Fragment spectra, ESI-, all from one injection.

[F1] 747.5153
{747.5142,999(precursor)  687.5356,223  485.6627,171  483.2707,150(C22H44O9P-)  350.9341,145  350.7847,153  349.3835,151(C25H49-)  295.2622,172(C19H35O2-)  281.2468,419(C18H33O2-)  255.2318,564(C16H31O2-)  217.9300,129  198.1813,123}
Best ion formula, uncertain: C40H76O10P-. Retention 6.1 min. Collision energy 35.

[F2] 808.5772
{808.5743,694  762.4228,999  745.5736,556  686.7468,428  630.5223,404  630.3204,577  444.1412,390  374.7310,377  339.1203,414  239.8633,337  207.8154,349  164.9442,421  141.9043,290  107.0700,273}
The ion is C42H82NO13-. Another ion of the same compound would help confirm this. Some main peaks are unassigned, so the spectrum may be mixed. Retention 6.1 min. Collision energy 35.

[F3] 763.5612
{717.5684,498  703.6068,66  703.5369,999(C38H76N2O7P- (loss of C2H4O2))  701.5375,55  627.5182,634  619.2092,44  601.1813,44  590.3928,42  555.5139,54  309.7588,44  290.3366,48  268.1491,40  168.0421,218(C4H11NO4P-)  148.9634,33  133.8638,36  132.9771,30  112.8674,34  104.8948,24  98.1178,23  95.0627,21  89.8913,22  84.0055,22}
Best ion formula, uncertain: C40H80N2O9P-. A better scan would help confirm this. Retention 6.1 min. Collision energy 35.

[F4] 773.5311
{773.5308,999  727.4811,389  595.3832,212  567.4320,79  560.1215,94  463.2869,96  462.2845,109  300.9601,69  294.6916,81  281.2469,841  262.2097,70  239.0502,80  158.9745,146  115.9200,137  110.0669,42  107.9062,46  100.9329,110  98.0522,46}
Best ion formula, uncertain: C42H78O10P-. A better scan would help confirm this. Retention 6.1 min. Collision energy 35.

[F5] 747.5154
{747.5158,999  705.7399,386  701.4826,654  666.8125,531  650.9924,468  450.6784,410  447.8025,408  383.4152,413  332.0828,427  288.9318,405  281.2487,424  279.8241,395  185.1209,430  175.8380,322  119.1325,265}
Best ion formula, uncertain: C40H76O10P-. A better scan would help confirm this. Some main peaks are unassigned, so the spectrum may be mixed. Retention 6.2 min. Collision energy 35.

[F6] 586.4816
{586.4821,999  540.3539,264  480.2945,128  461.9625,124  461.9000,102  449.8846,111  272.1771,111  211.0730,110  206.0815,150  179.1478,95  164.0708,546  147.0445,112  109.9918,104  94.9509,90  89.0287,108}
Best ion formula, uncertain: C37H64NO4-. Another ion of the same compound would help confirm this. Retention 6.2 min. Collision energy 35.

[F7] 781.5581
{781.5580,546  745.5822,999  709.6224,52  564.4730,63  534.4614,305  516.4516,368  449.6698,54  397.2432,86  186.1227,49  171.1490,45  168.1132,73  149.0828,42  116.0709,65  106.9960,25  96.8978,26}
Mass differences fit HCl to 745.5822. No formula scored well. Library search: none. Retention 6.2 min. Collision energy 35.

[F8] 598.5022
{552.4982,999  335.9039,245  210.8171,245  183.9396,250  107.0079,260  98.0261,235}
Best ion formula, uncertain: C35H68NO6-. Retention 6.2 min. Collision energy 35.

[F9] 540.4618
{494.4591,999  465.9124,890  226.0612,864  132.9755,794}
Best ion formula, uncertain: C32H62NO5-. A better scan would help confirm this. Some main peaks are unassigned, so the spectrum may be mixed. Retention 6.2 min. Collision energy 35.

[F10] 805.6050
{759.5983,999(C44H79N4O6- (loss of CH2O2))  627.5175,422  612.9445,23  564.4717,73  550.4561,25  534.4616,196  520.4454,51  516.4502,209(C32H58N3O2-)  502.4355,85(C31H56N3O2-)  448.9181,23  433.3790,34  411.2589,83(C20H35N4O5-)  298.2484,26  283.3108,22  218.0864,21  187.1423,24  186.1236,50(C8H16N3O2-)  168.1130,58(C8H14N3O-)  116.0709,42(C5H10NO2-)}
Best ion formula, uncertain: C45H81N4O8-. Retention 6.2 min. Collision energy 35.

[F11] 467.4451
{467.4450,999(precursor)  328.7460,96  232.0864,97  227.2006,479(C14H27O2-)  224.8041,109  199.1693,654(C12H23O2-)  166.2064,82  113.9147,88  108.8991,82  95.9807,86}
Ion C30H59O3-, likely [M-H]- of C30H60O3; structure open. Class: Fatty Acyls. A better scan would help confirm this. Retention 6.2 min. Collision energy 35.

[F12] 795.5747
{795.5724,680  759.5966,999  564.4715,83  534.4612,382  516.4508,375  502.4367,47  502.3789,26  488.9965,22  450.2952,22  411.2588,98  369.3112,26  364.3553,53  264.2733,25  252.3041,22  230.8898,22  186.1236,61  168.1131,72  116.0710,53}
Mass differences fit HCl to 759.5966. No formula scored well. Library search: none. Retention 6.2 min. Collision energy 35.

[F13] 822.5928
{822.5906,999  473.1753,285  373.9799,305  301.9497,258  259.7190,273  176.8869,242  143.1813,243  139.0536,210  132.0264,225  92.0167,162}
Best ion formula, uncertain: C43H84NO13-. Another ion of the same compound would help confirm this. Retention 6.2 min. Collision energy 35.

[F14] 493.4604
{493.4602,999(precursor)  476.3220,139  408.9052,128  349.3253,149  227.2002,755(C14H27O2-)  199.1692,154(C12H23O2-)  137.1217,140  100.9331,182  89.0238,250(C3H5O3-)}
Ion C32H61O3-, likely [M-H]- of C32H62O3; structure open. A better scan would help confirm this. The spectrum may be mixed. Retention 6.2 min. Collision energy 35.
Candidates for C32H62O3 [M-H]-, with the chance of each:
- 0.19 14-hydroxytetradecyl (Z)-octadec-9-enoate, CCCCCCCCC=CCCCCCCCC(=O)OCCCCCCCCCCCCCCO
- 0.81 other

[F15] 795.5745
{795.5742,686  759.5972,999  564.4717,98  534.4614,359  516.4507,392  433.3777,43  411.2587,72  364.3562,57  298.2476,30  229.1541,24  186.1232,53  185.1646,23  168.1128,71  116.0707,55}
Mass differences fit HCl to 759.5972. No formula scored well. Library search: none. Retention 6.2 min. Collision energy 35.

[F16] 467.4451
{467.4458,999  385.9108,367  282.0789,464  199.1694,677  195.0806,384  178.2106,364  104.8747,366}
Best ion formula, uncertain: C30H59O3-. A better scan would help confirm this. Retention 6.3 min. Collision energy 35.

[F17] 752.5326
{752.5350,222(precursor)  749.3604,23  716.5636,43  706.5941,44  706.5231,999(C41H72NO8- (loss of CH2O2))  556.0452,21  554.5137,39  445.6721,30  351.0821,20  331.3927,21  156.9196,21  119.0344,22  112.9848,26  100.0396,52(C4H6NO2-)}
Best ion formula, uncertain: C42H74NO10-. A better scan would help confirm this. Retention 6.3 min. Collision energy 35.

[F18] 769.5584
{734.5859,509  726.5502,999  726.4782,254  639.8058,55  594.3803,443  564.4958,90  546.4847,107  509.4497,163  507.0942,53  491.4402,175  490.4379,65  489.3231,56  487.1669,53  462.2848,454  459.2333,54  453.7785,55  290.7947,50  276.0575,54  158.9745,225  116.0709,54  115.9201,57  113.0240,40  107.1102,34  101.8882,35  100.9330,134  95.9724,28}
Mass differences fit HNCO to 726.5502. No formula scored well. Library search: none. Retention 6.3 min. Collision energy 35.

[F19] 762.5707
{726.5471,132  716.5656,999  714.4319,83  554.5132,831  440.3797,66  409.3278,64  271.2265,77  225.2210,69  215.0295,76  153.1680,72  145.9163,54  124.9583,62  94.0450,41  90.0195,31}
Mass differences fit 2 H2O to 726.5471, CH2O2 to 716.5656. No formula scored well. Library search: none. Retention 6.3 min. Collision energy 35.

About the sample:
Sample origin: Homo sapiens
Instrument: Obitrap ID-X Tribrid
Study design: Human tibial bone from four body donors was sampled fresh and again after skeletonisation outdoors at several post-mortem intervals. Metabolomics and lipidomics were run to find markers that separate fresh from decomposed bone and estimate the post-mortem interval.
Decomposition stage: Skeletonised
Material: tibial bone
Clinical group: deceased body donor
Method: HILIC, negative ESI, metabolomics
Time: 834 days post-mortem
Study: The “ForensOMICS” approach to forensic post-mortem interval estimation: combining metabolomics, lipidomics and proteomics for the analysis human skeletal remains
